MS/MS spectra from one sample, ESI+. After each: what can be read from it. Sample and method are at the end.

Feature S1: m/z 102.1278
> 58.0652[6] (C3H8N+)
> 61.0397[17]
> 74.0965[26] (C4H12N+)
> 102.1278[999] (C6H16N+ precursor)
-> Ion C6H16N+, likely [M+H]+ of C6H15N; structure open. Class: Organonitrogen compounds. RT 4.4 min. Energy setting: 35.
Candidates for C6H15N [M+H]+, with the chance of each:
  Triethylamine, CCN(CC)CC: 49%
  hexylamine, CCCCCCN: 13%
  not listed: 38%

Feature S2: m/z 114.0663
> 44.0495[119] (C2H6N+)
> 69.0699[14]
> 70.0652[5]
> 86.0713[63] (C3H8N3+)
> 114.0662[999] (C4H8N3O+ precursor)
-> [M+H]+ of C4H7N3O, probably Creatinine, CN1CC(=O)NC1=N. RT 4.4 min. Energy setting: 35.
Candidates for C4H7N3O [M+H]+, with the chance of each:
  Creatinine, CN1CC(=O)NC1=N: 79%
  not listed: 21%

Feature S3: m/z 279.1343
> 57.0699[92] (C4H9+)
> 81.0699[62] (C6H9+)
> 95.0856[94] (C7H11+)
> 97.0649[340] (C6H9O+)
> 120.0809[468] (C8H10N+)
> 122.0273[58]
> 123.0806[396] (C8H11O+)
> 132.0656[470] (C5H10NO3+)
> 141.0911[999] (C8H13O2+)
> 149.0235[444] (C8H5O3+)
-> [M+H]+ of C14H18N2O4; a weak lead is NC(Cc1ccccc1)C(=O)N1CC(O)CC1C(=O)O or something close to it. Class: Carboxylic acids and derivatives. RT 4.4 min. Energy setting: 35.
Candidates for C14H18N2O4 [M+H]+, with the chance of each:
  NC(Cc1ccccc1)C(=O)N1CC(O)CC1C(=O)O: 54%
  not listed: 46%

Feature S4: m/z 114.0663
> 44.0495[124] (C2H6N+)
> 69.0699[14]
> 70.0652[5]
> 86.0713[60] (C3H8N3+)
> 114.0662[999] (C4H8N3O+ precursor)
-> [M+H]+ of C4H7N3O, probably Creatinine, CN1CC(=O)NC1=N. RT 4.4 min. Energy setting: 35.
Candidates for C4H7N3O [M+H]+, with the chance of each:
  Creatinine, CN1CC(=O)NC1=N: 79%
  not listed: 21%

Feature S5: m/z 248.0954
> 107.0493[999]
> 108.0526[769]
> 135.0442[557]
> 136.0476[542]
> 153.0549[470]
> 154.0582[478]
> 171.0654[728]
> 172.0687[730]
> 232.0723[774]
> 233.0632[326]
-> Best ion formula, uncertain: C10H18NO4S+. Another ion of the same compound would help confirm this. Much of the strong signal is not assigned to this ion. RT 4.4 min. Energy setting: 35.

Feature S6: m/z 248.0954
> 86.0965[644] (C5H12N+)
> 87.0998[489]
> 107.0492[999] (C7H7O+)
> 132.1021[280] (C6H14NO2+)
> 133.1052[318] (C7H17S+)
> 135.0441[623] (C8H7O2+)
> 153.0547[487] (C8H9O3+)
> 171.0653[826] (C8H11O4+)
> 202.1275[505]
> 231.0688[692] (C10H15O4S+)
-> Best ion formula, uncertain: C10H18NO4S+. RT 4.4 min. Energy setting: 35.

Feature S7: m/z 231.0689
> 79.0543[240] (C6H7+)
> 83.0492[220] (C5H7O+)
> 85.0284[218] (C4H5O2+)
> 95.0492[98] (C6H7O+)
> 107.0492[999] (C7H7O+)
> 109.0285[92] (C6H5O2+)
> 111.0441[123] (C6H7O2+)
> 125.0600[156] (C7H9O2+)
> 135.0441[345] (C8H7O2+)
> 153.0546[105] (C8H9O3+)
-> Best ion formula, uncertain: C10H15O4S+. RT 4.4 min. Energy setting: 35.

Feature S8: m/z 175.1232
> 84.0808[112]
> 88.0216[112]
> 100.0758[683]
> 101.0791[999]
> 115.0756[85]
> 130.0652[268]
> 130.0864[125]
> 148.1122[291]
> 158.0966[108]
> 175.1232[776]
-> Composition C11H15N2+; not identified further. Possibly formed in the source. Much of the strong signal is not assigned to this ion. RT 4.4 min. Energy setting: 35.

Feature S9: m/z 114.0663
> 44.0495[124] (C2H6N+)
> 69.0699[8]
> 72.0808[20]
> 86.0714[68] (C3H8N3+)
> 114.0663[999] (C4H8N3O+ precursor)
-> Ion C4H8N3O+, likely [M+H]+ of C4H7N3O; structure open. RT 4.5 min. Energy setting: 35.
Candidates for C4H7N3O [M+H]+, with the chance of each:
  Creatinine, Cn1cc(O)nc1N: 12%
  not listed: 88%

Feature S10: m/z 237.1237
> 74.0059[301]
> 84.0808[202] (C5H10N+)
> 137.0598[324] (C8H9O2+)
> 148.1122[999] (C10H14N+)
> 151.0866[349] (C8H11N2O+)
> 158.0965[179] (C11H12N+)
> 168.1134[280]
> 175.1231[921] (C11H15N2+)
> 196.0463[428]
> 237.1235[143] (C12H17N2O3+ precursor)
-> Best ion formula, uncertain: C12H17N2O3+. RT 4.4 min. Energy setting: 35.

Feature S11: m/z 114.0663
> 44.0495[126] (C2H6N+)
> 69.0700[15]
> 86.0714[62] (C3H8N3+)
> 114.0663[999] (C4H8N3O+ precursor)
-> Ion C4H8N3O+, likely [M+H]+ of C4H7N3O; structure open. RT 4.4 min. Energy setting: 35.
Candidates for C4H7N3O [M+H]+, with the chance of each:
  Creatinine, CN1CC(=O)NC1=N: 36%
  not listed: 64%

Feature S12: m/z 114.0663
> 44.0495[115] (C2H6N+)
> 69.0699[8]
> 70.0651[6]
> 72.0808[12]
> 86.0713[63] (C3H8N3+)
> 114.0662[999] (C4H8N3O+ precursor)
-> Ion C4H8N3O+, likely [M+H]+ of C4H7N3O; structure open. RT 4.5 min. Energy setting: 35.
Candidates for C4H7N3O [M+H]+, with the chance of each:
  Creatinine, Cn1cc(O)nc1N: 13%
  not listed: 87%

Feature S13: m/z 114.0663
> 44.0495[123] (C2H6N+)
> 69.0699[18]
> 86.0714[66] (C3H8N3+)
> 114.0663[999] (C4H8N3O+ precursor)
-> Ion C4H8N3O+, likely [M+H]+ of C4H7N3O; structure open. RT 4.4 min. Energy setting: 35.
Candidates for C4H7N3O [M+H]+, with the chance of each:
  Creatinine, CN1CC(=O)NC1=N: 33%
  not listed: 67%

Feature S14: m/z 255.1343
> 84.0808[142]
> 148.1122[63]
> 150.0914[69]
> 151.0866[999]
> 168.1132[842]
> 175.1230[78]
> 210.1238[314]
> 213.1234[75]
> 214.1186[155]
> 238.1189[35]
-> Composition C12H19N2O4+; not identified further. Another ion of the same compound would help confirm this. RT 4.4 min. Energy setting: 35.

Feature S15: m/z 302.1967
> 60.0808[209] (C3H10N+)
> 81.0699[92] (C6H9+)
> 85.0285[999] (C4H5O2+)
> 86.0965[99] (C5H12N+)
> 95.0856[192] (C7H11+)
> 103.0391[131] (C4H7O3+)
> 123.0806[226] (C8H11O+)
> 141.0912[98] (C8H13O2+)
> 225.0761[112]
> 302.1963[373] (C15H28NO5+ precursor)
-> Ion C15H28NO5+, likely [M+H]+ of C15H27NO5; structure open. Class: Fatty Acyls. The spectrum may be mixed. RT 4.4 min. Energy setting: 35.

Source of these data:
Mass spectrometer: Thermo Orbitrap Exploris 480
Run type: pooled QC
Sample: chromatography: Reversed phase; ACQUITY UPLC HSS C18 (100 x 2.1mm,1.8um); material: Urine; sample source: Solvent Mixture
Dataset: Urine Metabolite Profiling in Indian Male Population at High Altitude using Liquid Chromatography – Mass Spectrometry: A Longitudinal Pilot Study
